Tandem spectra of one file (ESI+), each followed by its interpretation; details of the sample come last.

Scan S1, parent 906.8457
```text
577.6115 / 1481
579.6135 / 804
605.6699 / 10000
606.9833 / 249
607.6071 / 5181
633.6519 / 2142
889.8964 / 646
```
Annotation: Best ion formula, uncertain: C57H112NO6+. This scan alone may not settle the call. tR 1753 s.

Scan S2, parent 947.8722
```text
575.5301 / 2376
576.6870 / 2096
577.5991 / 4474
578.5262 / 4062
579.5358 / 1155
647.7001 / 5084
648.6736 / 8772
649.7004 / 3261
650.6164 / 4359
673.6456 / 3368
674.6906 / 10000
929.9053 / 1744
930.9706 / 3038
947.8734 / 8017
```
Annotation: The ion is C59H115N2O6+. Another ion of the same compound would help confirm this. tR 1755 s.

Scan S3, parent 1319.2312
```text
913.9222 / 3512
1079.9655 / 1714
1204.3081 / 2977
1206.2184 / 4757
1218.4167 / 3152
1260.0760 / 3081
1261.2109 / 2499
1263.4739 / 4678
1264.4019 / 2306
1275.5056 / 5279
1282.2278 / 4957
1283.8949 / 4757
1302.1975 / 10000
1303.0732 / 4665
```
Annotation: Best ion formula, uncertain: C90H160NO4+. Another ion of the same compound would help confirm this. tR 1755 s.

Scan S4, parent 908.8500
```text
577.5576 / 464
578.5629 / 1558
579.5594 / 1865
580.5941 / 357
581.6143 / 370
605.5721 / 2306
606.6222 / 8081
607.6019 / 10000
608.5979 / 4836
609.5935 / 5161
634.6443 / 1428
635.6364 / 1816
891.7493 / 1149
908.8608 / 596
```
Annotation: Best ion formula, uncertain: C57H112NO6+. The selected precursor is its M+2 isotope peak. tR 1756 s.

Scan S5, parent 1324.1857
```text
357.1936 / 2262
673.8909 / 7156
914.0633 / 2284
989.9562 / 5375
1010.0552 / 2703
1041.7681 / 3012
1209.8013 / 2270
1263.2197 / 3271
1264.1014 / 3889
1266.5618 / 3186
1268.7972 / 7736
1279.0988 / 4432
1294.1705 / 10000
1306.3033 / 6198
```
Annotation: Best ion formula, uncertain: C90H156NaO4+. Another ion of the same compound would help confirm this. tR 1757 s.

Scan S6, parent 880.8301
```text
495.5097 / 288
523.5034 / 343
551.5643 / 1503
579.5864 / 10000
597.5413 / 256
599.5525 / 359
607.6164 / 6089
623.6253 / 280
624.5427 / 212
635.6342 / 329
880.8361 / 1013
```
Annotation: The ion is C55H110NO6+. This scan alone may not settle the call. tR 1759 s.

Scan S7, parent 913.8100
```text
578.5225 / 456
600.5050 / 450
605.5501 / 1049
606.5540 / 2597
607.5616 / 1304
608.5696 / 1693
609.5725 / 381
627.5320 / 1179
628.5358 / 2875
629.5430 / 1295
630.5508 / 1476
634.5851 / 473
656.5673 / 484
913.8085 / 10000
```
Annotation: No formula scored well. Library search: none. tR 1759 s.

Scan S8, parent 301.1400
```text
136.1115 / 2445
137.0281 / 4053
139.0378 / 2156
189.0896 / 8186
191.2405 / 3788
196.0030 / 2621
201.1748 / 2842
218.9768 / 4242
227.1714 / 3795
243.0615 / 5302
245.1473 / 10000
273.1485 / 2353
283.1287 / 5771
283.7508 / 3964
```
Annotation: Best ion formula, uncertain: C16H22NaO4+. This scan alone may not settle the call. tR 1761 s.

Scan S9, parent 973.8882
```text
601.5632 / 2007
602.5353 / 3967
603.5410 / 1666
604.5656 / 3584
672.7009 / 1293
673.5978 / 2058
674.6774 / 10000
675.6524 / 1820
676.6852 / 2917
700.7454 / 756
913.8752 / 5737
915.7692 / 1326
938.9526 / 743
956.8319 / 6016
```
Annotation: Best ion formula, uncertain: C61H117N2O6+. Another ion of the same compound would help confirm this. tR 1761 s.
Peaks: m/z 602.5353 C35H72NO6+; m/z 604.5656 C39H74NO3+; m/z 672.7009 C46H90NO+; m/z 673.5978 C43H79NO4+•; m/z 674.6774 C45H88NO2+

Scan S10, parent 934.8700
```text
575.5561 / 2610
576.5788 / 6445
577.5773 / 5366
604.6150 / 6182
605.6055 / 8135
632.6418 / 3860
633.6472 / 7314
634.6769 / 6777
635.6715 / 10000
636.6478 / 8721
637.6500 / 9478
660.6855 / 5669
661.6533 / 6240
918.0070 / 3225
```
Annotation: Best ion formula, uncertain: C59H114NO6+. The selected precursor is its M+2 isotope peak. tR 1762 s.

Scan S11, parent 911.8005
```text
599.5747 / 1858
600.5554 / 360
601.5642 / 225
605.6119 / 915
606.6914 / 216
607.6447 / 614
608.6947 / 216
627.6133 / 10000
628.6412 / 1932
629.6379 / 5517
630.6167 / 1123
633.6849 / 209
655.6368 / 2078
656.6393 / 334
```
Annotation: The ion is C57H108NaO6+. This scan alone may not settle the call. tR 1763 s.

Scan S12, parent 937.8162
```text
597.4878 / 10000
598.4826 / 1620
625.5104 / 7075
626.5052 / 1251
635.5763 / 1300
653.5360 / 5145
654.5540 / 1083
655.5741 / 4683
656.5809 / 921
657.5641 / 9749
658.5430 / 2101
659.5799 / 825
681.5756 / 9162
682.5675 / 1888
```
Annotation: Best ion formula, uncertain: C59H110NaO6+. This scan alone may not settle the call. tR 1764 s.

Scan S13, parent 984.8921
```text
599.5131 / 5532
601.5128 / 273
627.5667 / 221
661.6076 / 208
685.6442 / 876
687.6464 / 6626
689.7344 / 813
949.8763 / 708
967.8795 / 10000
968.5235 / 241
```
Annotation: The ion is C63H118NO6+. tR 1764 s.
Peaks: m/z 687.6464 C42H87O6+

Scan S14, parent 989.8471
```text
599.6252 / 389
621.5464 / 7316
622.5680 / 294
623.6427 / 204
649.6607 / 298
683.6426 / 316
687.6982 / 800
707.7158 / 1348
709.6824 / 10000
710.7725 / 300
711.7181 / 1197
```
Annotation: Likely formula C63H114O6 ([M+Na]+, ion C63H114NaO6+). This scan alone may not settle the call. tR 1767 s.
Peaks: m/z 621.5464 C39H73O5+; m/z 711.7181 C46H95O4+

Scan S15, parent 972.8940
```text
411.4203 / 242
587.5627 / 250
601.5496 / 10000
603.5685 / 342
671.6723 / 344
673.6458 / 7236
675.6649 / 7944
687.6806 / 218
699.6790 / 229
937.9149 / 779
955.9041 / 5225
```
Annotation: The ion is C62H118NO6+. tR 1780 s.

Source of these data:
Species: Homo sapiens
Acquired on: LTQ Velos ETD
Study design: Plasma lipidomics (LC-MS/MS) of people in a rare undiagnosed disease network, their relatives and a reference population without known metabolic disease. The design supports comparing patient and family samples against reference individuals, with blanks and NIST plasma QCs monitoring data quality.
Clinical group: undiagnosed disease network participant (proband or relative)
Material: blood plasma
Method: LC-MS/MS lipidomics positive mode
Data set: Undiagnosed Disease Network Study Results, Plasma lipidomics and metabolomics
